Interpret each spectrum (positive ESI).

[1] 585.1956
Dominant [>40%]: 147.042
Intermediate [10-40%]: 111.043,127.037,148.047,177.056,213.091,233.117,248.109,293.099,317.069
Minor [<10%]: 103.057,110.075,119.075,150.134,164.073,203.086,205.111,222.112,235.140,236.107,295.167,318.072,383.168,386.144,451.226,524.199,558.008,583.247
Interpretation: Unassigned. RT = 272 s

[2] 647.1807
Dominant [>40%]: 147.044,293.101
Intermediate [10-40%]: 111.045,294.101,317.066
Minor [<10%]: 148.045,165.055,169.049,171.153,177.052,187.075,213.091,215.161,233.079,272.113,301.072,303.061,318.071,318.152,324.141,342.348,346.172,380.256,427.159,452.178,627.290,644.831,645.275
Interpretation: Tentative composition C27H35O18+. Estimated probability 0.70. RT = 283 s.
Annotated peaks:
  147.044 C9H7O2+
  165.055 C9H9O3+
  169.049 C8H9O4+
  187.075 C12H11O2+
  213.091 C14H13O2+
  293.101 C15H17O6+
  317.066 C16H13O7+
  427.159 C20H27O10+

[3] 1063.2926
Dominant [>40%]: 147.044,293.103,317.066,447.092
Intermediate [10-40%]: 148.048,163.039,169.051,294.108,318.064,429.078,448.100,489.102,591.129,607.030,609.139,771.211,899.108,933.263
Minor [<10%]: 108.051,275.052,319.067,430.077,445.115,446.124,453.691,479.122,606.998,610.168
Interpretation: Tentative composition C48H55O27+. Estimated probability 0.87. RT = 289 s.
Annotated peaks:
  147.044 C9H7O2+
  163.039 C9H7O3+
  317.066 C16H13O7+
  447.092 C21H19O11+
  448.100 C21H20O11+•
  479.122 C15H27O17+
  489.102 C23H21O12+
  609.139 C34H25O11+
  771.211 C37H39O18+
  933.263 C43H49O23+

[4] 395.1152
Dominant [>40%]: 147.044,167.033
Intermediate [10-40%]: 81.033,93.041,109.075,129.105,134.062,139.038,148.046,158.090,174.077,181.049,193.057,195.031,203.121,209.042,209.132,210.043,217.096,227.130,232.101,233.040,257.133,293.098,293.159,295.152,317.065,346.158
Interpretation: Unknown. RT = 291 s

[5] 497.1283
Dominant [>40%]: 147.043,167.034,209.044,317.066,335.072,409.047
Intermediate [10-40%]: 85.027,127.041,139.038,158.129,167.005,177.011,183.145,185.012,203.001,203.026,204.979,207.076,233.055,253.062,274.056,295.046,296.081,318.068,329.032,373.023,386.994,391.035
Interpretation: Neutral losses: C6H12O6 to 317.066. Fragments with one fitting formula: 85.027 C4H5O2+. RT = 291 s

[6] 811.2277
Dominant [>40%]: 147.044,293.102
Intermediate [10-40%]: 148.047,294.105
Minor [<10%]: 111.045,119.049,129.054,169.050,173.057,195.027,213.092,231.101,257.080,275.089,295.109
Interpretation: Tentative composition C36H43O21+. Estimated probability 0.66. RT = 294 s.
Annotated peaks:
  111.045 C6H7O2+
  147.044 C9H7O2+
  169.050 C8H9O4+
  213.092 C14H13O2+
  231.101 C14H15O3+
  257.080 C15H13O4+
  275.089 C15H15O5+
  293.102 C15H17O6+

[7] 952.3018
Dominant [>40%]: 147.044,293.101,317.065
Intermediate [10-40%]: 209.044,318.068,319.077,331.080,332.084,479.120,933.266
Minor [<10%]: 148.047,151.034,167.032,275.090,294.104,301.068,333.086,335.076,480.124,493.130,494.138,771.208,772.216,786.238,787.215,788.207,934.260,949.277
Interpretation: Tentative composition C43H54NO23+. This ion alone may not settle the call. Estimated probability 0.64. RT = 301 s.
Annotated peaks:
  147.044 C9H7O2+
  209.044 C10H9O5+
  275.090 C15H15O5+
  293.101 C15H17O6+
  317.065 C16H13O7+
  331.080 C17H15O7+
  335.076 C16H15O8+
  494.138 C33H20NO4+
  771.208 C37H39O18+
  772.216 C29H42NO23+
  786.238 C41H40NO15+

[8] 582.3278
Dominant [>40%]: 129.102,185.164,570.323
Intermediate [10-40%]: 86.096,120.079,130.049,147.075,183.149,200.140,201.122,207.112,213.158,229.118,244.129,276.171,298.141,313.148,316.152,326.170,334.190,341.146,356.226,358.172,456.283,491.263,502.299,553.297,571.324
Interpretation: Neutral losses: C3H9NO2 to 491.263. Fragments with one fitting formula: 130.049 C5H8NO3+, 86.096 C5H12N+. RT = 304 s

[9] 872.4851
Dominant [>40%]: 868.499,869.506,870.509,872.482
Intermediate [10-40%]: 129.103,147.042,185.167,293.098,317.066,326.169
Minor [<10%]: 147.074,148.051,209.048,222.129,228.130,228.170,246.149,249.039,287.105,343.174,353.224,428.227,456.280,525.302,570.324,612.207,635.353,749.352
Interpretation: Fragments with one fitting formula: 129.103 C6H13N2O+. RT = 307 s

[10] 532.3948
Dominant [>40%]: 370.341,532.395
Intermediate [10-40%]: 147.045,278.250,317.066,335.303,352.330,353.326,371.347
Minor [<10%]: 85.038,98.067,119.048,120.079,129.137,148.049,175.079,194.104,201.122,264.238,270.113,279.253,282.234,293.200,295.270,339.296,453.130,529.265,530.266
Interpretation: Neutral losses: C6H10O5 to 370.341, C6H12O6 to 352.330. RT = 308 s

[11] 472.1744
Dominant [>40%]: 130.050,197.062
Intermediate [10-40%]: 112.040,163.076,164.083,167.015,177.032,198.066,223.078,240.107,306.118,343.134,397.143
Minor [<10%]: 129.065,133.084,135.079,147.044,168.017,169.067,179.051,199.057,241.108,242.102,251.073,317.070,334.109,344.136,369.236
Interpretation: [M+H]+ of C20H29N3O8S; a weak lead is CC(C)(C)c1cc(O)c(SCC(NC(=O)CCC(N)C(=O)O)C(=O)NCC(=O)O)cc1O or something close to it. Estimated probability 0.50. RT = 310 s.
Annotated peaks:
  112.040 C5H6NO2+
  129.065 C5H9N2O2+
  130.050 C5H8NO3+
  147.044 C9H7O2+
  164.083 C10H12O2+•
  167.015 C6H5N3OS+•
  169.067 C9H13OS+
  177.032 C5H9N2O3S+
  197.062 C10H13O2S+
  199.057 C13H11S+
  223.078 C12H15O2S+
  240.107 C8H18NO7+
  242.102 C11H16NO5+
  251.073 C13H15O3S+
  306.118 C12H20NO8+
  317.070 C13H17O7S+
  334.109 C17H20NO4S+
  343.134 C18H21N3O2S+•
  397.143 C18H25N2O6S+ loss of C2H5NO2
Chance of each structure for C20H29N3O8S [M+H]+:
  CC(C)(C)c1cc(O)c(SCC(NC(=O)CCC(N)C(=O)O)C(=O)NCC(=O)O)cc1O (11%)
  something else (89%)

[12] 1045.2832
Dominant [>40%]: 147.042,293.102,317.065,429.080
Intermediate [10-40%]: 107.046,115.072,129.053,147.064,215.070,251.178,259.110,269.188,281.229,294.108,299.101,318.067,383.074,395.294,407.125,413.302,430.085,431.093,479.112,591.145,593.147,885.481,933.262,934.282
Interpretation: Tentative composition C48H53O26+. Estimated probability 0.81. RT = 310 s.
Annotated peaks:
  215.070 C13H11O3+
  251.178 C19H23+
  269.188 C19H25O+
  293.102 C15H17O6+
  317.065 C16H13O7+
  383.074 C20H15O8+
  395.294 C27H39O2+
  407.125 C27H19O4+
  413.302 C27H41O3+
  429.080 C21H17O10+
  479.112 C29H19O7+
  593.147 C27H29O15+
  933.262 C43H49O23+

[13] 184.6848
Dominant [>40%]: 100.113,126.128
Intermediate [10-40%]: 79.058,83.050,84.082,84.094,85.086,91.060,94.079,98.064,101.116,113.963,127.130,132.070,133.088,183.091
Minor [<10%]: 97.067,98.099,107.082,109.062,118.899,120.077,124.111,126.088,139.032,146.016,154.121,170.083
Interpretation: Unknown. RT = 313 s

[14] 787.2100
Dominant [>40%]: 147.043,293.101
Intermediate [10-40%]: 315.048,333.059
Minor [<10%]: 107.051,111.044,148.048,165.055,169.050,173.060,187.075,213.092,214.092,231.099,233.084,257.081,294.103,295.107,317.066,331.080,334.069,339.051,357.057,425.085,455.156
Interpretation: Ion C37H39O19+, likely [M+H]+ of C37H38O19; structure open. Estimated probability 0.72. RT = 313 s.
Annotated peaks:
  111.044 C6H7O2+
  147.043 C9H7O2+
  293.101 C15H17O6+
  315.048 C16H11O7+
  317.066 C16H13O7+
  331.080 C17H15O7+
  333.059 C16H13O8+

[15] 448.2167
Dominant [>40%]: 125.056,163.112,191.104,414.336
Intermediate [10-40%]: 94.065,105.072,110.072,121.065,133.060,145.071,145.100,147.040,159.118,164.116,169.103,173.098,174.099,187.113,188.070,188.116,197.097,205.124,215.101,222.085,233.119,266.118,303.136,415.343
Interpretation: Tentative composition C20H34NO10+. A better scan would help confirm this. Much of the strong signal is not assigned to this ion. RT = 319 s

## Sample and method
Organism: Solanum tuberosum
Instrument: maXis Impact
Method: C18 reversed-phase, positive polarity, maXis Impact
Flesh color: Purple
Strain: Purple Majesty
Material: potato tuber
Treatment: Fries
Project: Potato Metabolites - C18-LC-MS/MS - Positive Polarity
